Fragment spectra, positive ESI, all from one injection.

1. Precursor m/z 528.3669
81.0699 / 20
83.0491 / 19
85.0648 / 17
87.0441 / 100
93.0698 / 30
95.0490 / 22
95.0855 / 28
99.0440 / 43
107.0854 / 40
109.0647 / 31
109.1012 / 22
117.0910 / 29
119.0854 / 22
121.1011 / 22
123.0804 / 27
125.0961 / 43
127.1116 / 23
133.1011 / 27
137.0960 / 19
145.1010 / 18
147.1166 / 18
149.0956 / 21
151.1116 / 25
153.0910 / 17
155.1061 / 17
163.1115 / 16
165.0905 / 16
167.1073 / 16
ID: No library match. Tentative formulas, best first: C32H50NO5+, score 0.51. If C32H50NO5+: peaks explained: 167.1073 C10H15O2+, 165.0905 C10H13O2+, 163.1115 C11H15O+, 155.1061 C9H15O2+, 153.0910 C9H13O2+, 151.1116 C10H15O+, 149.0956 C10H13O+, 147.1166 C11H15+, 145.1010 C11H13+, 137.0960 C9H13O+, 133.1011 C10H13+, 127.1116 C8H15O+, 125.0961 C8H13O+, 121.1011 C9H13+, 119.0854 C9H11+, 117.0910 C6H13O2+, 109.1012 C8H13+, 109.0647 C7H9O+, 107.0854 C8H11+, 99.0440 C5H7O2+, 95.0855 C7H11+, 95.0490 C6H7O+, 93.0698 C7H9+, 87.0441 C4H7O2+, 85.0648 C5H9O+, 83.0491 C5H7O+, 81.0699 C6H9+. Eluted at 300 s.

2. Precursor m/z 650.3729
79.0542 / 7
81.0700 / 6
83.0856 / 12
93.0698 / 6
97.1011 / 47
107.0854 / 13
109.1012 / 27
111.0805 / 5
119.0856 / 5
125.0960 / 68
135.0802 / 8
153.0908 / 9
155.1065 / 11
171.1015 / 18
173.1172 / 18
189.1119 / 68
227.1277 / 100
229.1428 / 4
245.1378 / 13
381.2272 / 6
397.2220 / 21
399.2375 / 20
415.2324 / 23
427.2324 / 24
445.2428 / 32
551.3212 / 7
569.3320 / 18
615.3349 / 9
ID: Best ion formula, uncertain: C31H56NO13+. Eluted at 299 s.
Fragment ions: 615.3349: C31H51O12+ loss of H2O + NH3; 569.3320: C30H49O10+ loss of CH7NO3; 551.3212: C30H47O9+ loss of CH9NO4; 445.2428: C22H37O9+; 427.2324: C22H35O8+; 415.2324: C21H35O8+; 399.2375: C21H35O7+; 397.2220: C21H33O7+; 381.2272: C21H33O6+; 245.1378: C12H21O5+; 229.1428: C12H21O4+; 227.1277: C12H19O4+; 189.1119: C9H17O4+; 173.1172: C9H17O3+; 171.1015: C9H15O3+; 155.1065: C9H15O2+; 153.0908: C9H13O2+; 125.0960: C8H13O+; 119.0856: C9H11+; 111.0805: C7H11O+; 109.1012: C8H13+; 107.0854: C8H11+; 97.1011: C7H13+; 93.0698: C7H9+; 83.0856: C6H11+; 81.0700: C6H9+; 79.0542: C6H7+

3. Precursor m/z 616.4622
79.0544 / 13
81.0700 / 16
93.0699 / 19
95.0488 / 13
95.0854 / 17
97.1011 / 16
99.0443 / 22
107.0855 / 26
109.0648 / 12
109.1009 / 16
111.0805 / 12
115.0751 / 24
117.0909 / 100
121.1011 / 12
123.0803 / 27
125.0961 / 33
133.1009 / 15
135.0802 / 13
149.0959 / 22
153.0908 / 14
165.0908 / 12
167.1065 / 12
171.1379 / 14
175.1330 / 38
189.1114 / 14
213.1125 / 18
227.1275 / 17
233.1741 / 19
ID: Likely PPG (10), CC(O)COC(C)COC(C)COC(C)COC(C)COC(C)COC(C)COC(C)COC(C)COC(C)CO or a close isomer (C30H62O11, [M+NH4]+). Class: Organooxygen compounds. A better scan would help confirm this. (p = 0.82). Eluted at 301 s.
Fragment ions: 233.1741: C12H25O4+; 227.1275: C12H19O4+; 213.1125: C11H17O4+; 189.1114: C9H17O4+; 175.1330: C9H19O3+; 171.1379: C10H19O2+; 167.1065: C10H15O2+; 165.0908: C10H13O2+; 153.0908: C9H13O2+; 149.0959: C10H13O+; 133.1009: C10H13+; 125.0961: C8H13O+; 121.1011: C9H13+; 117.0909: C6H13O2+; 115.0751: C6H11O2+; 111.0805: C7H11O+; 109.1009: C8H13+; 109.0648: C7H9O+; 107.0855: C8H11+; 99.0443: C5H7O2+; 97.1011: C7H13+; 95.0854: C7H11+; 95.0488: C6H7O+; 93.0699: C7H9+; 81.0700: C6H9+; 79.0544: C6H7+
Chance of each structure for C30H62O11 [M+NH4]+: 0.38 PPG (10), CC(O)COC(C)COC(C)COC(C)COC(C)COC(C)COC(C)COC(C)COC(C)COC(C)CO; 0.04 CC(O)COC(C)COC(C)COC(C)COC(C)COCC(C)OCC(C)OCC(C)OCC(C)OCC(C)O; 0.58 other

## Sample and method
Source given for the study: Homo sapiens
Acquired on: Q Exactive
Setting: house
Material: surface swab
Extract: ethanol
Project: Homechem LCMS data
